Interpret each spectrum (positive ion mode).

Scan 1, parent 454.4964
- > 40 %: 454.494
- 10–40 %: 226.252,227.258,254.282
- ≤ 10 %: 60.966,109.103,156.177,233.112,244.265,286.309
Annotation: Tentative composition C30H64NO+. This scan alone may not settle the call. tR 9.7 min.

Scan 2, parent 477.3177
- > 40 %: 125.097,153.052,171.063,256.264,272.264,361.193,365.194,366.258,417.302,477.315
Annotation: Tentative composition C26H46NaO6+. This scan alone may not settle the call. tR 8.9 min.

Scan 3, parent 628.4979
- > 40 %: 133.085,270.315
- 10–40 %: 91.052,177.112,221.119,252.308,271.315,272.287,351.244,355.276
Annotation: Tentative composition C32H70NO10+. tR 7.6 min.

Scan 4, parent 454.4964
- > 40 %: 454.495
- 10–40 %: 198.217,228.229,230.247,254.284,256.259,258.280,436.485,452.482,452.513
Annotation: Ion formula C30H64NO+; adduct and structure open. This scan alone may not settle the call. tR 12.3 min.

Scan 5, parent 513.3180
- > 40 %: 341.303 [C21H41O3+]
- 10–40 %: 98.983 [H4O4P+],155.009,176.993,184.074,342.309
- ≤ 10 %: 156.011,173.017,195.111,343.309
Annotation: A weak lead: LPG 18:0, C24H49O9P, [M+H]+. This scan alone may not settle the call. Confidence 0.70. tR 6.9 min.

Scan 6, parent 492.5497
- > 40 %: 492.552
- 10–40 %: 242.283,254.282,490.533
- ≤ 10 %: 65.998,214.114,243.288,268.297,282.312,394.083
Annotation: Tentative composition C34H70N+. tR 12.3 min.

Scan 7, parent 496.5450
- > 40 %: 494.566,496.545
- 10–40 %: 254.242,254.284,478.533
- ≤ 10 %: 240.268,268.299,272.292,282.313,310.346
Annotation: Tentative composition C33H70NO+. tR 11.4 min.

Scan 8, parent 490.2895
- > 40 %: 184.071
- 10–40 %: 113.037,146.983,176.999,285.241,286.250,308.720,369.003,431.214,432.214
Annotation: Tentative composition C22H46NNaO7P+. tR 5.4 min.

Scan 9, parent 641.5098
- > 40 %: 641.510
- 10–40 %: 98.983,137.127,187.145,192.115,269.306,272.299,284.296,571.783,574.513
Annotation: Tentative composition C39H70NaO5+. This ion alone may not settle the call. tR 11.5 min.

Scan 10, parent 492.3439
- > 40 %: 320.330 [C22H42N+]
- 10–40 %: 321.332,338.337
- ≤ 10 %: 155.009,155.111,173.022,195.117,339.346,418.304,474.329
Annotation: A weak lead: LPE O-20:2, C25H50NO6P, [M+H]+. This scan alone may not settle the call. Confidence 0.59. tR 7.1 min.

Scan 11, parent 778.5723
- > 40 %: 184.073
- 10–40 %: 185.076,361.269,385.275 [C25H37O3+],386.276,387.284,388.289,392.293,639.563,775.526
Annotation: Tentative composition C45H81NO7P+. This scan alone may not settle the call. Confidence 0.72. tR 10.5 min.

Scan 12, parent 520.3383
- > 40 %: 184.072
- 10–40 %: 185.076,339.295
- ≤ 10 %: 106.050 [C3H8NO3+],125.001 [C2H6O4P+],129.104,265.148,316.166 [C15H27NO4P+],337.191,431.274
Annotation: A weak lead: LPC 18:2, C26H50NO7P, [M+H]+. This scan alone may not settle the call. Confidence 0.53. tR 5.1 min.

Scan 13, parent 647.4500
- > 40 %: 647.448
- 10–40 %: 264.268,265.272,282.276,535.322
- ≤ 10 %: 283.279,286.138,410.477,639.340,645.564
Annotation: Tentative composition C36H64NaO8+. This ion alone may not settle the call. tR 10.0 min.

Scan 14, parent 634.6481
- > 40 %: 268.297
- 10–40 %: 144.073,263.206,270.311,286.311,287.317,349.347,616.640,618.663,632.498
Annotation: Ion formula C42H84NO2+; adduct and structure open. Much of the strong signal is not assigned to this ion. tR 10.1 min.

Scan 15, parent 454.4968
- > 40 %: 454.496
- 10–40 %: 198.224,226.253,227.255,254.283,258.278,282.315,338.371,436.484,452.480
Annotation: Tentative composition C30H64NO+. tR 12.5 min.

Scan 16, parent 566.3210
- > 40 %: 184.072,507.249 [C25H41NaO7P+]
- 10–40 %: 129.054 [C6H9O3+],146.982 [C2H5NaO4P+],156.090,184.047,259.178,268.268,361.043,508.249
Annotation: Tentative composition C28H50NNaO7P+. Class: Glycerophospholipids. Confidence 0.81. tR 5.8 min.

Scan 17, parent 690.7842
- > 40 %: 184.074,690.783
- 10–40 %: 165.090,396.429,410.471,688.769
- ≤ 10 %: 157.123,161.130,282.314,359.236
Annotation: Low-mass fragments fit 157.123 C9H17O2+. tR 10.2 min.

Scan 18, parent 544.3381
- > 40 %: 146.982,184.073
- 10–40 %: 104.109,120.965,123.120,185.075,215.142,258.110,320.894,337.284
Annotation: Tentative composition C28H51NO7P+. This scan alone may not settle the call. tR 5.2 min.

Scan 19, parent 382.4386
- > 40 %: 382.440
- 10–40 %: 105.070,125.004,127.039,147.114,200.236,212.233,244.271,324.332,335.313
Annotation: Tentative composition C26H56N+. This scan alone may not settle the call. tR 8.8 min.

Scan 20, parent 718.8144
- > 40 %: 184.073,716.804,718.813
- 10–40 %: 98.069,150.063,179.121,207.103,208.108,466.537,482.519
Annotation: No confident match or formula. tR 12.3 min.

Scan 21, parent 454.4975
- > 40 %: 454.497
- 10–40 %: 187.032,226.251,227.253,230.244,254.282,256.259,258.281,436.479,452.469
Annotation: Tentative composition C30H64NO+. tR 12.5 min.

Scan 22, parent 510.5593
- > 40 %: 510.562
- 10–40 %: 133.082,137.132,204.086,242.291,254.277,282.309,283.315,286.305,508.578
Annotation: Tentative composition C34H72NO+. This scan alone may not settle the call. Much of the strong signal is not assigned to this ion. tR 8.4 min.

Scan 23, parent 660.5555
- > 40 %: 339.288 [C21H39O3+]
- 10–40 %: 119.085 [C9H11+],177.126 [C12H17O+],185.128,203.177,269.225 [C20H29+],287.234,340.294,341.289,361.272 [C23H37O3+]
Annotation: C41H74NO5+; most likely C41H70O5 as [M+NH4]+. No structure assigned. This scan alone may not settle the call. Confidence 0.75. tR 11.4 min.

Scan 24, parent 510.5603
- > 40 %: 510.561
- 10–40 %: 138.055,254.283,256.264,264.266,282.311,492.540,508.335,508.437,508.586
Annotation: Tentative composition C34H72NO+. Much of the strong signal is not assigned to this ion. tR 8.4 min.

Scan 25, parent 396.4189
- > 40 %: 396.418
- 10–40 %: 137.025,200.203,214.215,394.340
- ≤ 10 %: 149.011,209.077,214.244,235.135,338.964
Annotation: Tentative composition C26H54NO+. This scan alone may not settle the call. tR 10.1 min.

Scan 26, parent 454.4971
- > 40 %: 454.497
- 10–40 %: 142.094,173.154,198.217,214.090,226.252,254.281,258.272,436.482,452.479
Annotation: Tentative composition C30H64NO+. This scan alone may not settle the call. tR 13.1 min.

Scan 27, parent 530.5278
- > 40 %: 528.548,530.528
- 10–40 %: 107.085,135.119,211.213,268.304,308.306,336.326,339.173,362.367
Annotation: Tentative composition C36H68NO+. This scan alone may not settle the call. Much of the strong signal is not assigned to this ion. tR 12.1 min.

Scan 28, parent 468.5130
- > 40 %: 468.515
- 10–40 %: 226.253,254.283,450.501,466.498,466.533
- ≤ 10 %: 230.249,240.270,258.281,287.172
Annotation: Tentative composition C31H66NO+. tR 10.7 min.

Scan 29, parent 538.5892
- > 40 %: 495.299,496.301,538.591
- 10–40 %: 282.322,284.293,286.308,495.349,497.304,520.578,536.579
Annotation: Tentative composition C36H76NO+. This scan alone may not settle the call. tR 9.0 min.

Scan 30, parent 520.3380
- > 40 %: 184.072
- 10–40 %: 120.077,129.101,146.122,154.043,155.010 [C3H8O5P+],195.019 [C9H8O3P+],240.132,342.806,392.363
Annotation: Tentative composition C26H51NO7P+. Class: Glycerophospholipids. Confidence 0.60. tR 4.8 min.

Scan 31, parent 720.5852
- > 40 %: 184.073
- 10–40 %: 146.004,185.075,186.072,339.296,361.274 [C23H37O3+],364.257,577.524
- ≤ 10 %: 149.093,481.356
Annotation: A weak lead: PC O-32:0, C40H82NO7P, [M+H]+. This scan alone may not settle the call. Confidence 0.54. tR 10.5 min.

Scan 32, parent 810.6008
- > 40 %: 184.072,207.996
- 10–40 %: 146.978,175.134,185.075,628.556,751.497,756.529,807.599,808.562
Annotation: Likely the lipid PC 38:4 (C46H84NO8P, [M+H]+). tR 13.0 min.

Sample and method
Source given for the study: Pseudomonas aeruginosa group
Mass spectrometer: maXis
Study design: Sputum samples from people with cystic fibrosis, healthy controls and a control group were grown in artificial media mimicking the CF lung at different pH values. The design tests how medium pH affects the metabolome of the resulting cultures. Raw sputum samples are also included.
Material: sputum (uncultured)
Health: cystic fibrosis
Title: WinCF pH Experiments
